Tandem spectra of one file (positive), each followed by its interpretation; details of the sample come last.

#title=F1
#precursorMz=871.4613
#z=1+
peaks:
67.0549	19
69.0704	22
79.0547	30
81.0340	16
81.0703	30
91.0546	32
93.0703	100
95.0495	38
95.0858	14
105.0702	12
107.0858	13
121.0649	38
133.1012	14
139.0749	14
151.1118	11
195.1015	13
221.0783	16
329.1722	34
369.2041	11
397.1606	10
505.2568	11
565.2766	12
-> Small ions: 121.0649 C8H9O+, 95.0495 C6H7O+, 93.0703 C7H9+. Retention time: 510 s.

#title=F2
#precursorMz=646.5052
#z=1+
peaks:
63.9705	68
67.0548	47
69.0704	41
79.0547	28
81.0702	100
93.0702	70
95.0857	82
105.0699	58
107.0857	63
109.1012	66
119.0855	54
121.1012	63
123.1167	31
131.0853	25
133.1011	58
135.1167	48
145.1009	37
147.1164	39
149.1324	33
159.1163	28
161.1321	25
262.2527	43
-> Small ions: 95.0857 C7H11+, 93.0702 C7H9+, 81.0702 C6H9+. Retention time: 505 s.

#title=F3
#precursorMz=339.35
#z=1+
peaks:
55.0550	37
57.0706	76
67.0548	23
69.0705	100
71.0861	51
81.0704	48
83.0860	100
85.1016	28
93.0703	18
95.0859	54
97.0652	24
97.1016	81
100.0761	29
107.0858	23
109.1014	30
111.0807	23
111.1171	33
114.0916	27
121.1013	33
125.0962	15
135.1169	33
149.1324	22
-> Small ions: 97.1016 C7H13+, 83.0860 C6H11+, 69.0705 C5H9+. Retention time: 503 s.

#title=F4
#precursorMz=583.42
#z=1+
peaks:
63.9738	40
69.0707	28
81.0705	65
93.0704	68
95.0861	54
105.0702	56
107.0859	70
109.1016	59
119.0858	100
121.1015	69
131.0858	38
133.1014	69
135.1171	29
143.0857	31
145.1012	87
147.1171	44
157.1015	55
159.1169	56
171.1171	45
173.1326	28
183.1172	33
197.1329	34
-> Small ions: 119.0858 C9H11+, 107.0859 C8H11+, 93.0704 C7H9+. Retention time: 510 s.

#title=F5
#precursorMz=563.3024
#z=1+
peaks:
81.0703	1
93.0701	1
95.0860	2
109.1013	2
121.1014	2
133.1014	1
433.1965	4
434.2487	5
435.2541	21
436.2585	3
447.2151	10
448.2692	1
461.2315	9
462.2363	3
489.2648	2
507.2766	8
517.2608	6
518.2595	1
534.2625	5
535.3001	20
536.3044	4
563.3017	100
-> Small ions: 109.1013 C8H13+, 95.0860 C7H11+, 81.0703 C6H9+. Retention time: 510 s.

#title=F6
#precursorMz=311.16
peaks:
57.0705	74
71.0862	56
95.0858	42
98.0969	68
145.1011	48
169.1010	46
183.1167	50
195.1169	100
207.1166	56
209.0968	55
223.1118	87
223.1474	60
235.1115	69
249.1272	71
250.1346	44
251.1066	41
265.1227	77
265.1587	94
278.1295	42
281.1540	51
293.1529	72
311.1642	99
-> Small ions: 98.0969 C6H12N+, 71.0862 C5H11+, 57.0705 C4H9+. Retention time: 502 s.

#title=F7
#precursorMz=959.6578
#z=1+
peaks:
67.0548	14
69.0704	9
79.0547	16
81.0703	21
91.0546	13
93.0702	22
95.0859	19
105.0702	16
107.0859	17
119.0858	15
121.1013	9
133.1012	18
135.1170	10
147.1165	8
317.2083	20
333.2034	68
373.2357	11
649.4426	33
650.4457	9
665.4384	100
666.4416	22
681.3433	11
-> Small ions: 95.0859 C7H11+, 93.0702 C7H9+, 81.0703 C6H9+. Retention time: 505 s.

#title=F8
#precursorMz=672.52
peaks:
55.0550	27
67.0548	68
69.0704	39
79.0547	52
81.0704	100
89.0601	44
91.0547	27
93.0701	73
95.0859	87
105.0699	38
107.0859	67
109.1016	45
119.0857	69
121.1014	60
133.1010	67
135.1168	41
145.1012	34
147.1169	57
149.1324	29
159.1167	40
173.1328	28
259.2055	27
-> Small ions: 95.0859 C7H11+, 93.0701 C7H9+, 81.0704 C6H9+. Retention time: 503 s.

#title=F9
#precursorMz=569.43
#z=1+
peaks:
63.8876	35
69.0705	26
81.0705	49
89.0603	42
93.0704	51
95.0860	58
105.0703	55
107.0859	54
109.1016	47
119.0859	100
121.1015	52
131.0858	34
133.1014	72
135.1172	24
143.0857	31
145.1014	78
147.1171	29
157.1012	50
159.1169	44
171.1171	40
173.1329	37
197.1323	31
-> Small ions: 119.0859 C9H11+, 105.0703 C8H9+, 95.0860 C7H11+. Retention time: 511 s.

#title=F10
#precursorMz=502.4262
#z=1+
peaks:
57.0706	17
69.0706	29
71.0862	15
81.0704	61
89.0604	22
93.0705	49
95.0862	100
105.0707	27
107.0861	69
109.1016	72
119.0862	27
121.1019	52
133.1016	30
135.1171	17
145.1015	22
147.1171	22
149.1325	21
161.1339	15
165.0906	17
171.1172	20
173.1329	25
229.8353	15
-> Small ions: 109.1016 C8H13+, 107.0861 C8H11+, 95.0862 C7H11+. Retention time: 507 s.

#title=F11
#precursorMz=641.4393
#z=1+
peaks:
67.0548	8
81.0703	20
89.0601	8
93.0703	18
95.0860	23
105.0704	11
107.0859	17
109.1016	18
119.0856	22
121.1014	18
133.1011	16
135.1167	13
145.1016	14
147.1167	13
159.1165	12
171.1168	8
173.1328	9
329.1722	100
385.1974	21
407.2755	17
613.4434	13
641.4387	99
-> Small ions: 119.0856 C9H11+, 95.0860 C7H11+, 81.0703 C6H9+. Retention time: 510 s.

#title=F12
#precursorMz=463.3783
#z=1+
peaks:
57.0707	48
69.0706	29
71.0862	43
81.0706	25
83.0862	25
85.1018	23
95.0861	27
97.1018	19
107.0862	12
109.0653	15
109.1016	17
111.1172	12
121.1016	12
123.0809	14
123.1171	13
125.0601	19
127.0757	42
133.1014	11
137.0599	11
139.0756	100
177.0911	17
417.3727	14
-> Small ions: 127.0757 C7H11O2+, 95.0861 C7H11+, 71.0862 C5H11+. Retention time: 508 s.

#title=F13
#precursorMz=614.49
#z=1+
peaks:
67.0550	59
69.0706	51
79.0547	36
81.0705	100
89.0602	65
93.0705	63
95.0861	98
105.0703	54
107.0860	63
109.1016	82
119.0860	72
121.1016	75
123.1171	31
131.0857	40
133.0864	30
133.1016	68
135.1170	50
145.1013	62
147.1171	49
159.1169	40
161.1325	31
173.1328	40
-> Small ions: 109.1016 C8H13+, 95.0861 C7H11+, 81.0705 C6H9+. Retention time: 509 s.

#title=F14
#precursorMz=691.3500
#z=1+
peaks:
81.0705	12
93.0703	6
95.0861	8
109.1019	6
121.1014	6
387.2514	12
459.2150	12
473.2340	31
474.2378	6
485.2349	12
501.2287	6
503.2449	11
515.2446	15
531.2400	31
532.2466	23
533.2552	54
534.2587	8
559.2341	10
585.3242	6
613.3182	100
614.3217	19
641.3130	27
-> Small ions: 95.0861 C7H11+, 93.0703 C7H9+, 81.0705 C6H9+. Retention time: 510 s.

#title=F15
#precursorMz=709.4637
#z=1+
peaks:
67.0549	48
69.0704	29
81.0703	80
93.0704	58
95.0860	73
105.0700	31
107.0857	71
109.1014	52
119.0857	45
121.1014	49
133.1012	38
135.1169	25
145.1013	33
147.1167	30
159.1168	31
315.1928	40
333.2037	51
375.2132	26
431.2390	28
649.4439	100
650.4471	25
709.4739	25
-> Small ions: 107.0857 C8H11+, 95.0860 C7H11+, 81.0703 C6H9+. Retention time: 502 s.

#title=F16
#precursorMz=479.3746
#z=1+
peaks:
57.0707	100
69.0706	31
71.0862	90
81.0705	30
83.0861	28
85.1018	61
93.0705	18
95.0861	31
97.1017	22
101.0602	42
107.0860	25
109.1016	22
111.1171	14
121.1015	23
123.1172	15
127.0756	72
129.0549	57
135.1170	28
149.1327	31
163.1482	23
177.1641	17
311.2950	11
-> Small ions: 127.0756 C7H11O2+, 85.1018 C6H13+, 71.0862 C5H11+. Retention time: 511 s.

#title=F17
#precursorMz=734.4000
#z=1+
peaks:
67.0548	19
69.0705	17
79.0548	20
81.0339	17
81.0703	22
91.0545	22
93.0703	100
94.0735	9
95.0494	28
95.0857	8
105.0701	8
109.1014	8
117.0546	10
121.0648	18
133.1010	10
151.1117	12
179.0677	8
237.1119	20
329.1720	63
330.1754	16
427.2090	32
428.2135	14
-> Small ions: 95.0494 C6H7O+, 93.0703 C7H9+, 91.0545 C7H7+. Retention time: 503 s.

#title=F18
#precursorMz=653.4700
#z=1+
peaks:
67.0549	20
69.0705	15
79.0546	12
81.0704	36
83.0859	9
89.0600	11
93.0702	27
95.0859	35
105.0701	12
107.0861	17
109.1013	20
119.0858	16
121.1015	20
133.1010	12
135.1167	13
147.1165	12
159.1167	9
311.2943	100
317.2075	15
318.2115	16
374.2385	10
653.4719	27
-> Small ions: 95.0859 C7H11+, 93.0702 C7H9+, 81.0704 C6H9+. Retention time: 503 s.

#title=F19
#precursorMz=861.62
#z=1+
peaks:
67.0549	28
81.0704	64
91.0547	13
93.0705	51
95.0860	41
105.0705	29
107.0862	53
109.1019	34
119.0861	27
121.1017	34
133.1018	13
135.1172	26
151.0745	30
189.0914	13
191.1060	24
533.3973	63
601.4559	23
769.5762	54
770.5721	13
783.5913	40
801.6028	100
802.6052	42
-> Small ions: 107.0862 C8H11+, 93.0705 C7H9+, 81.0704 C6H9+. Retention time: 509 s.

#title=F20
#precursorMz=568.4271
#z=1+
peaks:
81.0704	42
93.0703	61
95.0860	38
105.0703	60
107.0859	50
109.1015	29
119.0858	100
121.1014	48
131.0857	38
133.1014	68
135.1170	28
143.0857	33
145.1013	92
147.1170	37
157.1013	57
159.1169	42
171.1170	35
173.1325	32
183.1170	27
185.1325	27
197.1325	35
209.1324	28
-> Small ions: 119.0858 C9H11+, 105.0703 C8H9+, 93.0703 C7H9+. Retention time: 507 s.

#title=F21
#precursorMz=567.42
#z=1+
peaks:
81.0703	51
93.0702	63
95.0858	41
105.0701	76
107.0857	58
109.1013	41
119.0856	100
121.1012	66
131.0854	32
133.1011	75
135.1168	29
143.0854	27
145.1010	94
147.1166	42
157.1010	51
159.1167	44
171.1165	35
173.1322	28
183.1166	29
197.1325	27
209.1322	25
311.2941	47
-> Small ions: 119.0856 C9H11+, 105.0701 C8H9+, 93.0702 C7H9+. Retention time: 504 s.

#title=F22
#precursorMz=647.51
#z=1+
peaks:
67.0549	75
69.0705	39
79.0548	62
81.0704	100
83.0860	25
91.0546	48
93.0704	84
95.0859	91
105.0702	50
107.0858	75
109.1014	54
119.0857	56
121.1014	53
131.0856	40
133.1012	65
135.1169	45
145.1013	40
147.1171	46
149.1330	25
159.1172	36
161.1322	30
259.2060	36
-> Tentative composition C39H68NO6+. The selected precursor is its M+1 isotope peak. Confidence 0.64. Retention time: 502 s.

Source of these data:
Sample origin: Euphorbiaceae
Mass spectrometer: Q-Exactive Plus
Study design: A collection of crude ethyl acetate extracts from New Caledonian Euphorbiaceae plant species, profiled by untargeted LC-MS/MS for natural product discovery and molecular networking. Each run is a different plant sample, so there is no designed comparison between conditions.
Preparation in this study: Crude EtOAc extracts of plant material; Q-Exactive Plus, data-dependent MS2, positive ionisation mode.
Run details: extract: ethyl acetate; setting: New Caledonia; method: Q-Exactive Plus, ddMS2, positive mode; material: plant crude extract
Title: New Caledonian Euphorbiaceae part1
